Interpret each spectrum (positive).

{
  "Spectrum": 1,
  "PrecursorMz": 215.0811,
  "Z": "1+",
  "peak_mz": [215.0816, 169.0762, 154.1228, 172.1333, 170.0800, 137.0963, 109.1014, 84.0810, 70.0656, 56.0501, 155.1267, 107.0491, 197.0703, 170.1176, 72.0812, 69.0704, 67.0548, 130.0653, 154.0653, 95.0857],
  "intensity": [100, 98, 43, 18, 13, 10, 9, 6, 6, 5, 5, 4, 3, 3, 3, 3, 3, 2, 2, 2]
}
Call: Ion C12H11N2O2+, likely [M+H]+ of C12H10N2O2; structure open. Elutes at 1.8 min.
Assigned peaks: m/z 56.0501 C3H6N+; m/z 107.0491 C7H7O+; m/z 169.0762 C11H9N2+ (loss of CH2O2); m/z 215.0816 C12H11N2O2+ precursor
Possible structures for C12H10N2O2 [M+H]+ (probability): 4,9-dihydro-3H-pyrido[3,4-b]indole-3-carboxylic acid, O=C(O)C1Cc2c([nH]c3ccccc23)C=N1 0.48; not listed 0.52

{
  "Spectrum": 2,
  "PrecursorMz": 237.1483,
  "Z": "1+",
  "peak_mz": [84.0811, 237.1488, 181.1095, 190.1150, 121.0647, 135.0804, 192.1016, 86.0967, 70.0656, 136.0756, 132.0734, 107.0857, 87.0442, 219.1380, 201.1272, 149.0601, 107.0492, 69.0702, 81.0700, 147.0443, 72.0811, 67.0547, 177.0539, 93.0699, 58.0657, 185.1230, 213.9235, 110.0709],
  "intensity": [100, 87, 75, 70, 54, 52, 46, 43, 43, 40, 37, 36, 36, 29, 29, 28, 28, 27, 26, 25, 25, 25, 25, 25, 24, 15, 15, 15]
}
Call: Neutral losses: H2O to 219.1380, 2 H2O to 201.1272. Fragments with one fitting formula: 107.0857 C8H11+, 93.0699 C7H9+, 87.0442 C4H7O2+, 86.0967 C5H12N+, 84.0811 C5H10N+, 81.0700 C6H9+, 72.0811 C4H10N+, 70.0656 C4H8N+, 69.0702 C5H9+, 67.0547 C5H7+, 58.0657 C3H8N+. Elutes at 1.8 min.

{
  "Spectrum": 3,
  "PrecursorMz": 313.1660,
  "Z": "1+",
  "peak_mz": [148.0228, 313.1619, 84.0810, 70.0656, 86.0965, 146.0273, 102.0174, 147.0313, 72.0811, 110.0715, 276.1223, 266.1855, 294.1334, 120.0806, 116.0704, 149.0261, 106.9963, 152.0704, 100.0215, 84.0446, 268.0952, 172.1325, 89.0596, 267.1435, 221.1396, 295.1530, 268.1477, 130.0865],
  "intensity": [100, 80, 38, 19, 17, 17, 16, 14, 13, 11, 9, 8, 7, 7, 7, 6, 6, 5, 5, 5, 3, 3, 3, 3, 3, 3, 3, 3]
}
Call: Fragments with one fitting formula: 120.0806 C8H10N+, 116.0704 C5H10NO2+, 86.0965 C5H12N+, 84.0810 C5H10N+, 84.0446 C4H6NO+, 72.0811 C4H10N+, 70.0656 C4H8N+. Elutes at 1.8 min.

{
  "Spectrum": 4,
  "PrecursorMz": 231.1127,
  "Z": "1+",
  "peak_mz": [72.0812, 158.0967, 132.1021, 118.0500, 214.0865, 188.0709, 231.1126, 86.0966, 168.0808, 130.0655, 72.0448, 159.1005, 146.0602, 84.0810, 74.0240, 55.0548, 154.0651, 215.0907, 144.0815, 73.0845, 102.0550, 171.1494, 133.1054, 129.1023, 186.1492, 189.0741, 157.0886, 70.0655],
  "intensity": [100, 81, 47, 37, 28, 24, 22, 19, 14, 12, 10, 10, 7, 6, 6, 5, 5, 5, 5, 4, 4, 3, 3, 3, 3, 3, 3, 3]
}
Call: Tentatively Tetrahydroharman-3-carboxylic acid, CC1NC(C(=O)O)Cc2c1[nH]c1ccccc21 (C13H14N2O2, [M+H]+). Class: Harmala alkaloids. Elutes at 1.8 min.
Assigned peaks: m/z 55.0548 C4H7+; m/z 72.0448 C3H6NO+; m/z 72.0812 C4H10N+; m/z 74.0240 C2H4NO2+; m/z 84.0810 C5H10N+; m/z 130.0655 C9H8N+; m/z 144.0815 C10H10N+ (loss of C3H5NO2); m/z 146.0602 C9H8NO+ (loss of C4H7NO); m/z 154.0651 C11H8N+ (loss of C2H7NO2); m/z 158.0967 C11H12N+ (loss of C2H3NO2); m/z 168.0808 C12H10N+ (loss of CH5NO2); m/z 188.0709 C11H10NO2+ (loss of C2H5N); m/z 214.0865 C13H12NO2+ (loss of NH3); m/z 231.1126 C13H15N2O2+ precursor
Possible structures for C13H14N2O2 [M+H]+ (probability): Tetrahydroharman-3-carboxylic acid, CC1NC(C(=O)O)Cc2c1[nH]c1ccccc21 0.52; not listed 0.48

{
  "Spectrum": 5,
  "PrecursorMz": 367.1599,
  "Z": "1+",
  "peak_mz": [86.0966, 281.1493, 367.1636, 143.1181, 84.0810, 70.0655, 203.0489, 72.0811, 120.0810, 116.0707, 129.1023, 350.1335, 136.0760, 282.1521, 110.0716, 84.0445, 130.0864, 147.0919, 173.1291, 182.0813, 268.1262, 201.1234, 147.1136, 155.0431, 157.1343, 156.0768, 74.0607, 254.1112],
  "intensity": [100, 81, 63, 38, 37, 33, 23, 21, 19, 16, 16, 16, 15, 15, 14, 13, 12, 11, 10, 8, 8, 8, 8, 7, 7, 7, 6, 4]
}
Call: Ion formula probably C16H23N4O6+. Elutes at 1.8 min.
Assigned peaks: m/z 70.0655 C4H8N+; m/z 72.0811 C4H10N+; m/z 74.0607 C3H8NO+; m/z 84.0445 C4H6NO+; m/z 84.0810 C5H10N+; m/z 86.0966 C5H12N+; m/z 110.0716 C5H8N3+; m/z 116.0707 C5H10NO2+; m/z 120.0810 C8H10N+; m/z 129.1023 C6H13N2O+; m/z 130.0864 C6H12NO2+; m/z 136.0760 C8H10NO+; m/z 143.1181 C7H15N2O+; m/z 147.0919 C9H11N2+; m/z 147.1136 C6H15N2O2+; m/z 156.0768 C6H10N3O2+; m/z 157.1343 C8H17N2O+; m/z 173.1291 C8H17N2O2+; m/z 182.0813 C9H12NO3+; m/z 201.1234 C9H17N2O3+; m/z 281.1493 C14H21N2O4+ (loss of C2H2N2O2); m/z 350.1335 C16H20N3O6+ (loss of NH3); m/z 367.1636 C16H23N4O6+ precursor

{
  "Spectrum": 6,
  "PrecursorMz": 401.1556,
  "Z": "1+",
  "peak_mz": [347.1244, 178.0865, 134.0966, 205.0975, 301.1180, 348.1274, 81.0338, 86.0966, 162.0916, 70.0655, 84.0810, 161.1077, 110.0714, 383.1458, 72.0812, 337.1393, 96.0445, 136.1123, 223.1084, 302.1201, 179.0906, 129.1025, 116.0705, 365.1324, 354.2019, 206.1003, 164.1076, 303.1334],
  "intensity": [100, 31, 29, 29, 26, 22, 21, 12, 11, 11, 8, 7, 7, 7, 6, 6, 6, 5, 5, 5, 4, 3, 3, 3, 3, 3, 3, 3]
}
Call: Neutral losses: 3 H2O to 347.1244. Tentative formulas, best first: C17H25N2O9+ 0.77. Top candidate: [M+H]+ of C17H24N2O9. Under C17H25N2O9+: main product ions: 383.1458 C17H23N2O8+, 347.1244 C17H19N2O6+, 337.1393 C16H21N2O6+, 301.1180 C16H17N2O4+, 223.1084 C11H15N2O3+, 205.0975 C11H13N2O2+, 178.0865 C10H12NO2+, 162.0916 C10H12NO+, 161.1077 C10H13N2+, 136.1123 C9H14N+, 134.0966 C9H12N+, 96.0445 C5H6NO+, 86.0966 C5H12N+, 84.0810 C5H10N+, 81.0338 C5H5O+, 72.0812 C4H10N+, 70.0655 C4H8N+. Elutes at 1.8 min.

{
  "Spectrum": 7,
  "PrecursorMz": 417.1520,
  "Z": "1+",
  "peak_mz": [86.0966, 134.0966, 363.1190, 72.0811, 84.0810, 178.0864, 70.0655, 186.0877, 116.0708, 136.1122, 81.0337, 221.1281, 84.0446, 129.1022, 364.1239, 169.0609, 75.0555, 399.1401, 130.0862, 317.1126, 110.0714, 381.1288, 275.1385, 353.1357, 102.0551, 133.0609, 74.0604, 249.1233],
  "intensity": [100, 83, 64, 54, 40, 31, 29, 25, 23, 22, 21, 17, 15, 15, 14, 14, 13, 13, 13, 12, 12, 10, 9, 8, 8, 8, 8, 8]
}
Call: Neutral losses: H2O to 399.1401, 3 H2O to 363.1190. Fragments with one fitting formula: 169.0609 C7H9N2O3+, 136.1122 C9H14N+, 134.0966 C9H12N+, 116.0708 C5H10NO2+, 102.0551 C4H8NO2+, 86.0966 C5H12N+, 84.0810 C5H10N+, 84.0446 C4H6NO+, 81.0337 C5H5O+, 75.0555 C2H7N2O+, 74.0604 C3H8NO+, 72.0811 C4H10N+, 70.0655 C4H8N+. Tentative formulas, best first: C18H21N6O6+ 0.45; C17H25N2O10+ 0.14. Elutes at 1.8 min.

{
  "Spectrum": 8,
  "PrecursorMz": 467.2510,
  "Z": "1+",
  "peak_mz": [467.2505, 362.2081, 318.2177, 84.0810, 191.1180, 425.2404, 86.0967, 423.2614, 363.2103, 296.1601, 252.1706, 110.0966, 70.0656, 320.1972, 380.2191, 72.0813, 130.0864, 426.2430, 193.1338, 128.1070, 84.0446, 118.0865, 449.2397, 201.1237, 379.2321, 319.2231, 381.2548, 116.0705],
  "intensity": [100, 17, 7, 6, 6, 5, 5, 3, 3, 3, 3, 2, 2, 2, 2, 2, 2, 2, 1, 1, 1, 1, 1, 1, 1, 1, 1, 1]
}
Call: Ion formula probably C22H35N4O7+. Elutes at 1.8 min.
Assigned peaks: m/z 70.0656 C4H8N+; m/z 72.0813 C4H10N+; m/z 84.0446 C4H6NO+; m/z 84.0810 C5H10N+; m/z 86.0967 C5H12N+; m/z 110.0966 C7H12N+; m/z 116.0705 C5H10NO2+; m/z 118.0865 C5H12NO2+; m/z 128.1070 C7H14NO+; m/z 130.0864 C6H12NO2+; m/z 191.1180 C11H15N2O+; m/z 193.1338 C11H17N2O+; m/z 201.1237 C9H17N2O3+; m/z 252.1706 C13H22N3O2+; m/z 296.1601 C14H22N3O4+; m/z 318.2177 C18H28N3O2+; m/z 320.1972 C17H26N3O3+; m/z 362.2081 C19H28N3O4+; m/z 380.2191 C19H30N3O5+ (loss of C3H5NO2); m/z 423.2614 C21H35N4O5+ (loss of CO2); m/z 425.2404 C20H33N4O6+ (loss of C2H2O); m/z 449.2397 C22H33N4O6+ (loss of H2O); m/z 467.2505 C22H35N4O7+ precursor
Possible structures for C22H34N4O7 [M+H]+ (probability): CC(=O)NC(CCCCN=c1ccn(CCCCC(NC(C)=O)C(=O)O)c(C)c1O)C(=O)O 0.11; not listed 0.89

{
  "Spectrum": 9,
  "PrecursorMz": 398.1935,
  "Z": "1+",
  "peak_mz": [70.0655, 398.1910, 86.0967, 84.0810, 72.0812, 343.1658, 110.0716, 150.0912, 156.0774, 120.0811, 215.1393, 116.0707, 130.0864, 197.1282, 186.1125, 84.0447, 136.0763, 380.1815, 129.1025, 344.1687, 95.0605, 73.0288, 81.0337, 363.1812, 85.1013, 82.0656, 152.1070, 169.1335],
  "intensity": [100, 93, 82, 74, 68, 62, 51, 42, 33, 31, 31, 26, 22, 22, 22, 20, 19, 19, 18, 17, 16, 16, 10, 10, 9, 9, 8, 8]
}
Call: Ion formula probably C18H28N3O7+. Elutes at 1.8 min.
Assigned peaks: m/z 70.0655 C4H8N+; m/z 72.0812 C4H10N+; m/z 73.0288 C3H5O2+; m/z 81.0337 C5H5O+; m/z 82.0656 C5H8N+; m/z 84.0447 C4H6NO+; m/z 84.0810 C5H10N+; m/z 85.1013 C6H13+; m/z 86.0967 C5H12N+; m/z 95.0605 C5H7N2+; m/z 110.0716 C5H8N3+; m/z 116.0707 C5H10NO2+; m/z 120.0811 C8H10N+; m/z 129.1025 C6H13N2O+; m/z 130.0864 C6H12NO2+; m/z 136.0763 C8H10NO+; m/z 150.0912 C9H12NO+; m/z 152.1070 C9H14NO+; m/z 156.0774 C6H10N3O2+; m/z 169.1335 C9H17N2O+; m/z 186.1125 C9H16NO3+; m/z 197.1282 C10H17N2O2+; m/z 215.1393 C10H19N2O3+; m/z 380.1815 C18H26N3O6+ (loss of H2O); m/z 398.1910 C18H28N3O7+ precursor

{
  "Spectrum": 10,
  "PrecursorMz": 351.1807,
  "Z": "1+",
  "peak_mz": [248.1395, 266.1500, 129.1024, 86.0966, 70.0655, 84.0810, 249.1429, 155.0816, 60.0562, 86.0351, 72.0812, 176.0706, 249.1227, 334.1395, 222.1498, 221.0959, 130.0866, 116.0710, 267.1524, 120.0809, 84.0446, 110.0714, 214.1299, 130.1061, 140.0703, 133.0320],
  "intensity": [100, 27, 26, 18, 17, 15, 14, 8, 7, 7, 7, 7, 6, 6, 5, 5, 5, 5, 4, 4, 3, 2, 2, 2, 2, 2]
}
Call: Fragments with one fitting formula: 86.0966 C5H12N+, 84.0810 C5H10N+, 72.0812 C4H10N+, 70.0655 C4H8N+. Elutes at 1.8 min.

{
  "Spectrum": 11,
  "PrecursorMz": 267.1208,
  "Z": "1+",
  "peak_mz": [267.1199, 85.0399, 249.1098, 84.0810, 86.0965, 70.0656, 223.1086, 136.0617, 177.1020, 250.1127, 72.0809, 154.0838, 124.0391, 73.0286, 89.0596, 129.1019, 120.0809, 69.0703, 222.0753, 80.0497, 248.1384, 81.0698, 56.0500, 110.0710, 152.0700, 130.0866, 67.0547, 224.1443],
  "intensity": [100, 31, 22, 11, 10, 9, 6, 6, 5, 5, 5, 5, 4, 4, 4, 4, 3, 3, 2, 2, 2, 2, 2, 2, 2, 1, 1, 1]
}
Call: Neutral losses: H2O to 249.1098. Tentative formulas, best first: C10H15N6O3+ 0.59. Top candidate: [M+H]+ of C10H14N6O3. Under C10H15N6O3+: main product ions: 249.1098 C10H13N6O2+, 136.0617 C5H6N5+, 130.0866 C6H12NO2+, 129.1019 C6H13N2O+, 124.0391 C6H6NO2+, 110.0710 C5H8N3+, 89.0596 C4H9O2+, 86.0965 C5H12N+, 85.0399 C3H5N2O+, 84.0810 C5H10N+, 81.0698 C6H9+, 80.0497 C5H6N+, 73.0286 C3H5O2+, 72.0809 C4H10N+, 70.0656 C4H8N+, 69.0703 C5H9+, 67.0547 C5H7+, 56.0500 C3H6N+. Elutes at 1.8 min.

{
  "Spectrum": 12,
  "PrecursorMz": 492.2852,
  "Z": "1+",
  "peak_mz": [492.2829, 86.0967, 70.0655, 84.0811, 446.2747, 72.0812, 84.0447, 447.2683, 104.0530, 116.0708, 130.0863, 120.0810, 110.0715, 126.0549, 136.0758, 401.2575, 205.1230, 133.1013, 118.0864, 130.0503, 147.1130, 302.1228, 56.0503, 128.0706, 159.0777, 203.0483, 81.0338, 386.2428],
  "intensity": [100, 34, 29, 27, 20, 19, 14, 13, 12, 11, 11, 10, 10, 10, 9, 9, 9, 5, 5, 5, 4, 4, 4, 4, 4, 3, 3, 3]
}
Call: Fragments with one fitting formula: 147.1130 C6H15N2O2+, 130.0503 C5H8NO3+, 120.0810 C8H10N+, 118.0864 C5H12NO2+, 116.0708 C5H10NO2+, 86.0967 C5H12N+, 84.0811 C5H10N+, 84.0447 C4H6NO+, 81.0338 C5H5O+, 72.0812 C4H10N+, 70.0655 C4H8N+, 56.0503 C3H6N+. Tentative formulas, best first: C29H38N3O4+ 0.14. Elutes at 1.9 min.

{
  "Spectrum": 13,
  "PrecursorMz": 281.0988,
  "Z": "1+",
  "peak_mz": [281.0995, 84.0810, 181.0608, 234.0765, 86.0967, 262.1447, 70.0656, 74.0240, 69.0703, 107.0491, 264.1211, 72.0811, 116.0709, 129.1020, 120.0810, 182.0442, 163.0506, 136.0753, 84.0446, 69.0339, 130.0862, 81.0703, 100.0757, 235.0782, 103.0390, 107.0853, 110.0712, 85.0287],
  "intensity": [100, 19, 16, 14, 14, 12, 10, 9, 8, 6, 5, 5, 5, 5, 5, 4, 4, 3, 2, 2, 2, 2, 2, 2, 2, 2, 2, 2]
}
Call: [M+H]+ of C10H20N2O3S2; a weak lead is H-met-met-oh, CSCCC(N)C(=O)NC(CCSC)C(=O)O or something close to it. Class: Carboxylic acids and derivatives. A better scan would help confirm this. Elutes at 1.9 min.
Assigned peaks: m/z 69.0339 C4H5O+; m/z 69.0703 C5H9+; m/z 70.0656 C4H8N+; m/z 72.0811 C4H10N+; m/z 74.0240 C2H4NO2+; m/z 81.0703 C6H9+; m/z 84.0446 C4H6NO+; m/z 84.0810 C5H10N+; m/z 85.0287 C4H5O2+; m/z 86.0967 C5H12N+; m/z 100.0757 C5H10NO+; m/z 103.0390 C4H7O3+; m/z 107.0491 C7H7O+; m/z 107.0853 C8H11+; m/z 116.0709 C5H10NO2+; m/z 120.0810 C8H10N+; m/z 129.1020 C6H13N2O+; m/z 130.0862 C6H12NO2+; m/z 136.0753 C8H10NO+; m/z 281.0995 C10H21N2O3S2+ precursor
Possible structures for C10H20N2O3S2 [M+H]+ (probability): H-met-met-oh, CSCCC(N)C(=O)NC(CCSC)C(=O)O 0.69; not listed 0.31

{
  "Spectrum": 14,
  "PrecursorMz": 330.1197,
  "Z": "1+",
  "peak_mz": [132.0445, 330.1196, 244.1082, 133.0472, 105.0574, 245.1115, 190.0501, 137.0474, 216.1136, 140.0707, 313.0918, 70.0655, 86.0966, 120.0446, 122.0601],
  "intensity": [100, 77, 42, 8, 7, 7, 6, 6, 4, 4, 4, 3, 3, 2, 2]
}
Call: Not annotated. Elutes at 1.9 min.

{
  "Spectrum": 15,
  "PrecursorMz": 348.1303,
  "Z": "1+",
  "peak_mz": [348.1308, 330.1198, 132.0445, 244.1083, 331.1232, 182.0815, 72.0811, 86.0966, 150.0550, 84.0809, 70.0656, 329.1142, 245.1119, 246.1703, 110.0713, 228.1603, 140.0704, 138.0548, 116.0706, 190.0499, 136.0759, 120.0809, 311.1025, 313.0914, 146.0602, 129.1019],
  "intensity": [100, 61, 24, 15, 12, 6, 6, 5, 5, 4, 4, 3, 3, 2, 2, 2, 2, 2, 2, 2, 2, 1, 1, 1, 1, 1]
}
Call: Neutral losses: H2O to 330.1198. Fragments with one fitting formula: 86.0966 C5H12N+, 84.0809 C5H10N+, 72.0811 C4H10N+, 70.0656 C4H8N+. Elutes at 1.9 min.

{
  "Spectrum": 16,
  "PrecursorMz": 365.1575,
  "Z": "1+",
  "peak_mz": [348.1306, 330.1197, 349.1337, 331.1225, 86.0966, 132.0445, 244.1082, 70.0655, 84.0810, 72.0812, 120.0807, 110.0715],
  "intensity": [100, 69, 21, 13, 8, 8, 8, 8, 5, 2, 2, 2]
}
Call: Ion formula probably C15H21N6O5+. Elutes at 1.9 min.
Assigned peaks: m/z 70.0655 C4H8N+; m/z 84.0810 C5H10N+; m/z 86.0966 C5H12N+; m/z 132.0445 C8H6NO+; m/z 244.1082 C13H14N3O2+; m/z 330.1197 C15H16N5O4+ (loss of H2O + NH3); m/z 348.1306 C15H18N5O5+ (loss of NH3)

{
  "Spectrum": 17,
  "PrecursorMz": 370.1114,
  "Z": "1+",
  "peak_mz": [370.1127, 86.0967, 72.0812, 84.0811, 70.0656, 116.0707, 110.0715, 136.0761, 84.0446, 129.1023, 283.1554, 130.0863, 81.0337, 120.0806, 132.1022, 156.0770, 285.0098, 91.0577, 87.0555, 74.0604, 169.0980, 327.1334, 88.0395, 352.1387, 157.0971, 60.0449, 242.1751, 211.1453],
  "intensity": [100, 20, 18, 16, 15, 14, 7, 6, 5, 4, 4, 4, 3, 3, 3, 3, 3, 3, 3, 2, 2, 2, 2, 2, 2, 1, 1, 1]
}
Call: Fragments with one fitting formula: 136.0761 C8H10NO+, 132.1022 C6H14NO2+, 120.0806 C8H10N+, 116.0707 C5H10NO2+, 88.0395 C3H6NO2+, 87.0555 C3H7N2O+, 86.0967 C5H12N+, 84.0811 C5H10N+, 84.0446 C4H6NO+, 81.0337 C5H5O+, 74.0604 C3H8NO+, 72.0812 C4H10N+, 70.0656 C4H8N+, 60.0449 C2H6NO+. Elutes at 1.9 min.

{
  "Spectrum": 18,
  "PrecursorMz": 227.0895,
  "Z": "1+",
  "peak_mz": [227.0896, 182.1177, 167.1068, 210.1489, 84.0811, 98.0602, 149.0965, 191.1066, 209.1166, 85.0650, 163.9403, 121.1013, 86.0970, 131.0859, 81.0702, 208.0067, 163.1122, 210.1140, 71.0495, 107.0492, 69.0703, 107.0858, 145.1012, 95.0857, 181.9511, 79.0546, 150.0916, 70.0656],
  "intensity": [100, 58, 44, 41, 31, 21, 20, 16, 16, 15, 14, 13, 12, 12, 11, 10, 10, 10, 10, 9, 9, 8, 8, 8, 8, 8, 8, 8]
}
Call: Fragments with one fitting formula: 150.0916 C9H12NO+, 95.0857 C7H11+, 85.0650 C5H9O+, 84.0811 C5H10N+, 81.0702 C6H9+, 71.0495 C4H7O+, 70.0656 C4H8N+, 69.0703 C5H9+. Elutes at 1.9 min.

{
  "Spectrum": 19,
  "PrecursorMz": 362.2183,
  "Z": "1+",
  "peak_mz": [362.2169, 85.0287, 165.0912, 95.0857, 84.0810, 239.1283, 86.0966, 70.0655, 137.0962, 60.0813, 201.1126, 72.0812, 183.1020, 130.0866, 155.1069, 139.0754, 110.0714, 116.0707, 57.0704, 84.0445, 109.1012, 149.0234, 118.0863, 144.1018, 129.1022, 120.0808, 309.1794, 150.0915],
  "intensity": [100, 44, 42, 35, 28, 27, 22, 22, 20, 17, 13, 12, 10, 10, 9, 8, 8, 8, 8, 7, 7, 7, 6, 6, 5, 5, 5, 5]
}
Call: Likely the lipid CAR 10:1;O3 (C17H31NO7, [M+H]+). Elutes at 1.9 min.
Assigned peaks: m/z 57.0704 C4H9+; m/z 60.0813 C3H10N+; m/z 70.0655 C4H8N+; m/z 72.0812 C4H10N+; m/z 84.0445 C4H6NO+; m/z 84.0810 C5H10N+; m/z 85.0287 C4H5O2+; m/z 86.0966 C5H12N+; m/z 95.0857 C7H11+; m/z 109.1012 C8H13+; m/z 116.0707 C5H10NO2+; m/z 118.0863 C5H12NO2+; m/z 120.0808 C8H10N+; m/z 130.0866 C6H12NO2+; m/z 137.0962 C9H13O+; m/z 139.0754 C8H11O2+; m/z 144.1018 C7H14NO2+; m/z 149.0234 C8H5O3+; m/z 150.0915 C9H12NO+; m/z 155.1069 C9H15O2+; m/z 165.0912 C10H13O2+; m/z 183.1020 C10H15O3+; m/z 201.1126 C10H17O4+; m/z 362.2169 C17H32NO7+ precursor

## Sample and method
Species: Mus musculus
Instrument: Q Exactive
Study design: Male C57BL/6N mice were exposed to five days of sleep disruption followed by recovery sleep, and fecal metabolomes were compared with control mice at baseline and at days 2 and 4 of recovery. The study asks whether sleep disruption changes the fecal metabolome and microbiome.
Method: C18 UHPLC, Q Exactive, positive mode
Material: feces
Strain: C57BL/6N
Dataset: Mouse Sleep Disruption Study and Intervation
